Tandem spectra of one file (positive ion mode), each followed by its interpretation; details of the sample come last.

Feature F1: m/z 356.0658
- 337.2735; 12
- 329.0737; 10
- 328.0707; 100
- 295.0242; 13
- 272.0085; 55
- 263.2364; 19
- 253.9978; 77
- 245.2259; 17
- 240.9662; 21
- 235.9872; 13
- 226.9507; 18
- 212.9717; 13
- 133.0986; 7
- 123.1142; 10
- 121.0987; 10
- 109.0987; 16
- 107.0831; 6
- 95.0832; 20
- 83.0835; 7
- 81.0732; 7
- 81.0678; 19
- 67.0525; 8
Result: Losses from the precursor: CO to 328.0707. RT 360 s.

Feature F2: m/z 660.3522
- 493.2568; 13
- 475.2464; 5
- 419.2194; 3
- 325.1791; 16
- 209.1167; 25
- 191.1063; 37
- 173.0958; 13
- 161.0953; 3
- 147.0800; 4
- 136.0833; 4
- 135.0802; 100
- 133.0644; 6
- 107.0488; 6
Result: Likely CC(C)(c1ccc(OCC(O)CO)cc1)c1ccc(OCC(O)COc2ccc(C(C)(C)c3ccc(OCC4CO4)cc3)cc2)cc1 (C39H46O8, [M+NH4]+). (p = 0.75). RT 401 s.
Candidates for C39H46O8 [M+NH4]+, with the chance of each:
- 0.75 CC(C)(c1ccc(OCC(O)CO)cc1)c1ccc(OCC(O)COc2ccc(C(C)(C)c3ccc(OCC4CO4)cc3)cc2)cc1
- 0.25 other
Peak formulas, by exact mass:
- 107.0488 C7H7O+
- 133.0644 C9H9O+
- 135.0802 C9H11O+
- 147.0800 C10H11O+
- 173.0958 C12H13O+
- 191.1063 C12H15O2+ (*C(C)(C)c1ccc(OCC2CO2)cc1)
- 209.1167 C12H17O3+ (*C(C)(C)c1ccc(OCC(O)CO)cc1)
- 325.1791 C21H25O3+
- 475.2464 C30H35O5+
- 493.2568 C30H37O6+

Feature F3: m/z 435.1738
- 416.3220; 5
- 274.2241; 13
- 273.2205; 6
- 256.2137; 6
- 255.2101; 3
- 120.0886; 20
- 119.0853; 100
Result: Fragments with one fitting formula: 119.0853 C9H11+. RT 407 s.

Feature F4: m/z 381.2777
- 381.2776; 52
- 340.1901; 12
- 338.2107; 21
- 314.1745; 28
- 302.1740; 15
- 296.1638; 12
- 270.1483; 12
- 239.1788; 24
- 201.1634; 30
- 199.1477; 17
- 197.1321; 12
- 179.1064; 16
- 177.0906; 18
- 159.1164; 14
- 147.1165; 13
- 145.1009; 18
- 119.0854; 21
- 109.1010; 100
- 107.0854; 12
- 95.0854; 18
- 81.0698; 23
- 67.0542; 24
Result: C26H37O2+; most likely C26H40O4 as [M+H-2H2O]+. No structure assigned. (p = 0.81). RT 436 s.
Candidates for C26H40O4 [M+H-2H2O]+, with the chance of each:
- 0.11 COC1CC2C(C)(CCC23OC(C=C(C)C)CC3C)CC2C3C1=COC3CC2(C)O
- 0.89 other
Peak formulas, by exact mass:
- 67.0542 C5H7+
- 81.0698 C6H9+
- 95.0854 C7H11+
- 107.0854 C8H11+
- 109.1010 C8H13+
- 119.0854 C9H11+
- 145.1009 C11H13+
- 147.1165 C11H15+
- 159.1164 C12H15+
- 177.0906 C11H13O2+
- 179.1064 C11H15O2+
- 197.1321 C15H17+
- 199.1477 C15H19+
- 201.1634 C15H21+
- 239.1788 C18H23+
- 381.2776 C26H37O2+ (precursor)

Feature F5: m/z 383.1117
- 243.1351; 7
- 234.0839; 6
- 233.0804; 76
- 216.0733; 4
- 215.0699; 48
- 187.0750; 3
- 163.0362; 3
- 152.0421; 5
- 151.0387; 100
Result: Tentatively mitorubrin, CC=CC1=CC2=CC(=O)C(C)(OC(=O)c3c(C)cc(O)cc3O)C(=O)C2=CO1 (C21H18O7, [M+H]+). (p = 0.56). RT 330 s.
Candidates, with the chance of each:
- 0.56 mitorubrin, CC=CC1=CC2=CC(=O)C(C)(OC(=O)c3c(C)cc(O)cc3O)C(=O)C2=CO1 as [M+H]+
- 0.03 Purpurquinone C, CC=CC1=CC2=CC(=O)C(C)(OC(=O)c3c(C)cc(O)cc3O)C(=O)C2(O)CO1 as [M+H-H2O]+
- 0.03 Talaraculone F, Cc1cc(O)cc(O)c1C(=O)OC1C2=COC(C=CCO)=CC2=CC(=O)C1(C)O as [M+H-H2O]+
- 0.38 other
Peak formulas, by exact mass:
- 151.0387 C8H7O3+
- 215.0699 C13H11O3+
- 233.0804 C13H13O4+

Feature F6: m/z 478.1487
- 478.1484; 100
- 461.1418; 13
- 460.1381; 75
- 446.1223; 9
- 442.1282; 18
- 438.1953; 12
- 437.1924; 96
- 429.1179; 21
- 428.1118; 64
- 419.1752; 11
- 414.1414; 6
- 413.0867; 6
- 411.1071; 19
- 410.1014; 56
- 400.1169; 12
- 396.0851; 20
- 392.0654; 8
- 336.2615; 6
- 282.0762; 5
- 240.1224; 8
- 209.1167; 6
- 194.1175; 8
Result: C26H24NO8+; most likely C26H23NO8 as [M+H]+. No structure assigned. (p = 0.92). RT 349 s.
Peak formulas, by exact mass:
- 194.1175 C11H16NO2+
- 209.1167 C12H17O3+
- 282.0762 C16H12NO4+
- 396.0851 C24H14NO5+ (C2H10O3 lost)
- 400.1169 C24H18NO5+ (C2H6O3 lost)
- 410.1014 C25H16NO5+ (CH8O3 lost)
- 428.1118 C25H18NO6+ (CH6O2 lost)
- 442.1282 C26H20NO6+ (2 H2O lost)
- 446.1223 C25H20NO7+ (CH4O lost)
- 460.1381 C26H22NO7+ (H2O lost)
- 478.1484 C26H24NO8+ (precursor)

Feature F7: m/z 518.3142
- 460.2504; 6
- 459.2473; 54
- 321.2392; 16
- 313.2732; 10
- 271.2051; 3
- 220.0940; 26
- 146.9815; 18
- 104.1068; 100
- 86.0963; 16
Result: Fragments with one fitting formula: 104.1068 C5H14NO+, 86.0963 C5H12N+. Commonly read as 104.1068 (choline), 86.0963 (leucine or isoleucine immonium), though other structures fit. RT 387 s.

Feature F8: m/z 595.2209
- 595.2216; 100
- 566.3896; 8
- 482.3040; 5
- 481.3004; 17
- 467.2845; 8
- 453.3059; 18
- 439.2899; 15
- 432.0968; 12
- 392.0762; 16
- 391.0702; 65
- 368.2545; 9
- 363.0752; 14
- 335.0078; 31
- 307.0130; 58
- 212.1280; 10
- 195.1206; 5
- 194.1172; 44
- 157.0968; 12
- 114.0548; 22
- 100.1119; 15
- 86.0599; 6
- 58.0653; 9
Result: Fragments with one fitting formula: 157.0968 C7H13N2O2+, 114.0548 C5H8NO2+, 100.1119 C6H14N+, 86.0599 C4H8NO+, 58.0653 C3H8N+. RT 340 s.

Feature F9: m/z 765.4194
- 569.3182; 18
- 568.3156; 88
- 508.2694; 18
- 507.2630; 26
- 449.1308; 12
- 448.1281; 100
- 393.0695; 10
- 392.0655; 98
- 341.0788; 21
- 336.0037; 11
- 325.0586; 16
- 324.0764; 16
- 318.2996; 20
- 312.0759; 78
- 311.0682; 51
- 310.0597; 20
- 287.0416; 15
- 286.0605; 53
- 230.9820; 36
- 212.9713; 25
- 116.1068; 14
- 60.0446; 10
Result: Fragments with one fitting formula: 116.1068 C6H14NO+, 60.0446 C2H6NO+. RT 356 s.

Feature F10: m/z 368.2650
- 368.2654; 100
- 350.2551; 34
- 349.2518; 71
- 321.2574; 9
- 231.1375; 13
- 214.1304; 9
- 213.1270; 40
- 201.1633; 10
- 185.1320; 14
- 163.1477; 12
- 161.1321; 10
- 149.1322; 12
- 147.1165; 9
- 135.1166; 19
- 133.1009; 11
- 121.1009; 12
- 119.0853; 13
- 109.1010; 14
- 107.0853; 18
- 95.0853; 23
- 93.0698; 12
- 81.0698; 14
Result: Fragments with one fitting formula: 163.1477 C12H19+, 161.1321 C12H17+, 149.1322 C11H17+, 147.1165 C11H15+, 135.1166 C10H15+, 133.1009 C10H13+, 121.1009 C9H13+, 119.0853 C9H11+, 109.1010 C8H13+, 107.0853 C8H11+, 95.0853 C7H11+, 93.0698 C7H9+, 81.0698 C6H9+. RT 376 s.

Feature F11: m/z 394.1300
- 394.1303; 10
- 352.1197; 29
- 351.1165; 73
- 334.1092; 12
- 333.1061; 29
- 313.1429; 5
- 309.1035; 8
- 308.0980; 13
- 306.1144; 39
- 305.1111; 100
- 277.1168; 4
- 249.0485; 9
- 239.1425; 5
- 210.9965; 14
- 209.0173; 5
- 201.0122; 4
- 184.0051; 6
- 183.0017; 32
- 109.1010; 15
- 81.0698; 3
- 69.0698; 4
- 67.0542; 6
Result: Ranked ion formulas (unconfirmed): C13H25NNaO11+ 0.08. Fragments with one fitting formula: 109.1010 C8H13+, 67.0542 C5H7+. RT 431 s.

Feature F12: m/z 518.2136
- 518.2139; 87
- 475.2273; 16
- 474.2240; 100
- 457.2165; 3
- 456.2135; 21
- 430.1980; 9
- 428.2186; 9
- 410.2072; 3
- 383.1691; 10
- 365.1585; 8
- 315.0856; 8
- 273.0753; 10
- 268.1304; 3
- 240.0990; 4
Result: C28H33NNaO7+; most likely C28H33NO7 as [M+Na]+. No structure assigned. Likely class: Cytochalasans. (p = 0.97). RT 325 s.
Candidates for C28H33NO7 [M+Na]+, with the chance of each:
- 0.30 Cytochalasine, CC1CC=CC2C3OC3(C)C(C)C3C(Cc4ccccc4)NC(=O)C23OC(=O)OC=CC(C)(O)C1=O
- 0.24 CC1=C2C(Cc3ccccc3)NC(=O)C23OC(=O)OC=CC(C)(O)C(=O)C(C)CC=CC3C(O)C1C
- 0.46 other
Peak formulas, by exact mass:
- 273.0753 C15H13O5+
- 315.0856 C17H15O6+
- 365.1585 C19H25O7+
- 383.1691 C20H26NNaO5+•
- 428.2186 C26H31NNaO3+ (C2H2O4 lost)
- 430.1980 C25H29NNaO4+ (C3H4O3 lost)
- 456.2135 C27H31NNaO4+ (CH2O3 lost)
- 474.2240 C27H33NNaO5+ (CO2 lost)
- 518.2139 C28H33NNaO7+ (precursor)

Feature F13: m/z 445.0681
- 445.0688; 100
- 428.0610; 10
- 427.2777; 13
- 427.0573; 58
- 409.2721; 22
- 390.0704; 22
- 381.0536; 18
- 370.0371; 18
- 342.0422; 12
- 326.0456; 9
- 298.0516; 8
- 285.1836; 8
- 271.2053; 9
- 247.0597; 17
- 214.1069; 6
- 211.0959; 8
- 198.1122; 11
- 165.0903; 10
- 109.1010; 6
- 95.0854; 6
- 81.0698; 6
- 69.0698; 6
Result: C20H17N2O8S+; most likely C20H16N2O8S as [M+H]+. No structure assigned. (p = 0.73). RT 397 s.
Peak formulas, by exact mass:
- 69.0698 C5H9+
- 81.0698 C6H9+
- 247.0597 C13H11O5+
- 298.0516 C16H12NO3S+
- 326.0456 C14H14O7S+•
- 342.0422 C17H12NO5S+
- 370.0371 C18H12NO6S+ (C2H5NO2 lost)
- 381.0536 C19H13N2O5S+ (CH2O2 + H2O lost)
- 427.0573 C20H15N2O7S+ (H2O lost)
- 445.0688 C20H17N2O8S+ (precursor)

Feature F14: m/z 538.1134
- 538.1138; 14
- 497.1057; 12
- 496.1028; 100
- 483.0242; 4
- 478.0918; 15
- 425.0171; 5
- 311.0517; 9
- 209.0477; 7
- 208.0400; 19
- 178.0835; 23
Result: Losses from the precursor: C2H2O to 496.1028, C2H4O2 to 478.0918. RT 305 s.

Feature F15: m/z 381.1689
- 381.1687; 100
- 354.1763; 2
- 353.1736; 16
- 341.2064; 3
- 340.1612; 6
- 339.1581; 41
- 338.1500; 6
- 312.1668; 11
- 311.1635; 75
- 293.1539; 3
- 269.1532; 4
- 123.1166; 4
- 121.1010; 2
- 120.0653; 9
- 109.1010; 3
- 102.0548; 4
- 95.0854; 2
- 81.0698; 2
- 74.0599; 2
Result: Tentatively rotiorin, CCC(C)C=C(C)C=CC1=CC2=CC3=C(C(C)=O)C(=O)OC3(C)C(=O)C2=CO1 or a related isomer (C23H24O5, [M+H]+). (p = 0.50). RT 424 s.
Candidates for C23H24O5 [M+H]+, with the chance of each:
- 0.22 rotiorin, CCC(C)C=C(C)C=CC1=CC2=CC3=C(C(C)=O)C(=O)OC3(C)C(=O)C2=CO1
- 0.13 CCC(C)C=C(C)C=CC1=CC2=CC(=O)C3(C)OC(=O)C(C(C)=O)=C3C2=CO1
- 0.65 other
Peak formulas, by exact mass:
- 109.1010 C8H13+
- 123.1166 C9H15+
- 269.1532 C18H21O2+
- 311.1635 C20H23O3+ (C3H2O2 lost)
- 339.1581 C21H23O4+ (C2H2O lost)
- 353.1736 C22H25O4+ (CO lost)
- 381.1687 C23H25O5+ (precursor)

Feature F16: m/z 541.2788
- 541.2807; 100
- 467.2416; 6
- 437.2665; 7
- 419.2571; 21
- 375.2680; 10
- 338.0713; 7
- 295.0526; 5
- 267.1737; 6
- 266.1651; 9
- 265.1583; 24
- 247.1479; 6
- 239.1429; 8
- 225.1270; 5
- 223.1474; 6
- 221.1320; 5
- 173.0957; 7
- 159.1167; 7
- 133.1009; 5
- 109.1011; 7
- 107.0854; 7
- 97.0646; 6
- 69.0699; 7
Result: Ranked ion formulas (unconfirmed): C31H41O8+ 0.87. If C31H41O8+: assigned ions: 467.2416 C28H35O6+, 437.2665 C28H37O4+, 419.2571 C28H35O3+, 375.2680 C27H35O+, 267.1737 C19H23O+, 265.1583 C19H21O+, 247.1479 C19H19+, 239.1429 C17H19O+, 225.1270 C16H17O+, 223.1474 C17H19+, 221.1320 C17H17+, 173.0957 C12H13O+, 159.1167 C12H15+, 133.1009 C10H13+, 109.1011 C8H13+, 107.0854 C8H11+, 97.0646 C6H9O+, 69.0699 C5H9+. RT 319 s.

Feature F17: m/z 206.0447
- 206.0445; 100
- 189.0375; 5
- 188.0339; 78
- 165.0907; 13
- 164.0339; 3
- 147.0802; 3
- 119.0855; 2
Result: Tentative composition C10H8NO4+. (p = 0.80). RT 320 s.
Peak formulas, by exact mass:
- 188.0339 C10H6NO3+ (H2O lost)
- 206.0445 C10H8NO4+ (precursor)

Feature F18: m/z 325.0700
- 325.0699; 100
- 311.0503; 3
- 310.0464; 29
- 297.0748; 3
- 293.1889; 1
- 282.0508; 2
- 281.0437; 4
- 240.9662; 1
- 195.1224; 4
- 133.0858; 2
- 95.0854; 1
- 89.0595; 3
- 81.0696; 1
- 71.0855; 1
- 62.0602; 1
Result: Likely Sterigmatocystin, COc1cc2c(c3oc4cccc(O)c4c(=O)c13)C1C=COC1O2 (C18H12O6, [M+H]+). Likely class: Benzopyrans. (p = 0.71). RT 338 s.
Candidates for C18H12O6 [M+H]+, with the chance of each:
- 0.71 Sterigmatocystin, COc1cc2c(c3oc4cccc(O)c4c(=O)c13)C1C=COC1O2
- 0.03 4-(furan-3-yl)-3,8-dihydroxy-1-methoxyxanthen-9-one, COc1cc(O)c(-c2ccoc2)c2oc3cccc(O)c3c(=O)c12
- 0.26 other
Peak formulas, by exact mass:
- 281.0437 C16H9O5+ (C2H4O lost)
- 297.0748 C17H13O5+ (CO lost)
- 310.0464 C17H10O6+•
- 325.0699 C18H13O6+ (precursor)

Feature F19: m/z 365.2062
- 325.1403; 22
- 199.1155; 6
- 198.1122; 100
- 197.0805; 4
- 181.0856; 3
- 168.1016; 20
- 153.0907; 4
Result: Ranked ion formulas (unconfirmed): C19H29N2O5+ 0.78. Top candidate: [M+H]+ of C19H28N2O5. If C19H29N2O5+: fragments: 198.1122 C10H16NO3+, 197.0805 C10H13O4+, 168.1016 C9H14NO2+, 153.0907 C9H13O2+. RT 333 s.

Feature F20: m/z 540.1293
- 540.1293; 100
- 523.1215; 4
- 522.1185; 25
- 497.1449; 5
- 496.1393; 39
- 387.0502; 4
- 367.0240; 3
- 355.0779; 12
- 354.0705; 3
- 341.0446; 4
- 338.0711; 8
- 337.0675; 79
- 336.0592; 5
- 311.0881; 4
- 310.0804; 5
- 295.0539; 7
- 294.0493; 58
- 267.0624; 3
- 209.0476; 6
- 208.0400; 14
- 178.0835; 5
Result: Ranked ion formulas (unconfirmed): C21H31ClNO11S+ 0.12. Losses from the precursor: H2O to 522.1185, CO2 to 496.1393. RT 308 s.

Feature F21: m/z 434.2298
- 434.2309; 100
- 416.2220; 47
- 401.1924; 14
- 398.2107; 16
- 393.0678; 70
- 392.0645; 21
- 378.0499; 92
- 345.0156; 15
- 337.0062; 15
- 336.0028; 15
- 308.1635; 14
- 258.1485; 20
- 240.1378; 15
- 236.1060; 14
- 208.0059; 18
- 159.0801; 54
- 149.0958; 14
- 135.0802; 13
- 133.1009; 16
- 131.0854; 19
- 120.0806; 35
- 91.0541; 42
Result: Ion formula C27H32NO4+; adduct and structure open. May be an in-source fragment. (p = 0.96). RT 326 s.
Peak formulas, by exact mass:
- 91.0541 C7H7+
- 120.0806 C8H10N+
- 131.0854 C10H11+
- 133.1009 C10H13+
- 135.0802 C9H11O+
- 149.0958 C10H13O+
- 159.0801 C11H11O+
- 236.1060 C16H14NO+
- 240.1378 C16H18NO+
- 258.1485 C16H20NO2+
- 308.1635 C20H22NO2+
- 398.2107 C27H28NO2+ (2 H2O lost)
- 416.2220 C27H30NO3+ (H2O lost)
- 434.2309 C27H32NO4+ (precursor)

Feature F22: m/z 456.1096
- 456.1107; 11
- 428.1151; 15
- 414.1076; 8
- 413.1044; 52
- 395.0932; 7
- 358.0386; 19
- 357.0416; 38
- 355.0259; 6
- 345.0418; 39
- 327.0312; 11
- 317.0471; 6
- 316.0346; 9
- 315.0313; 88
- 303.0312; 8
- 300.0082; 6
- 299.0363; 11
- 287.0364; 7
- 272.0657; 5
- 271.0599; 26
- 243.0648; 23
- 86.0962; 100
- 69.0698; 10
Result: Ranked ion formulas (unconfirmed): C23H22NO7S+ 0.63. If C23H22NO7S+: fragment formulas: 428.1151 C22H22NO6S+, 413.1044 C22H21O6S+, 395.0932 C22H19O5S+, 358.0386 C17H12NO6S+, 357.0416 C18H13O6S+, 355.0259 C18H11O6S+, 345.0418 C17H13O6S+, 327.0312 C17H11O5S+, 317.0471 C16H13O5S+, 315.0313 C16H11O5S+, 303.0312 C15H11O5S+, 299.0363 C16H11O4S+, 287.0364 C15H11O4S+, 271.0599 C15H11O5+, 243.0648 C14H11O4+, 86.0962 C5H12N+, 69.0698 C5H9+. Losses from the precursor: CO to 428.1151, HNCO to 413.1044. RT 324 s.

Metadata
Source: Alternaria
Instrument: Q Exactive
Sample: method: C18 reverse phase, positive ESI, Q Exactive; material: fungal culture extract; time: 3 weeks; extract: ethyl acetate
Dataset: Chemical and Genetic Fungal Diversity
Accession: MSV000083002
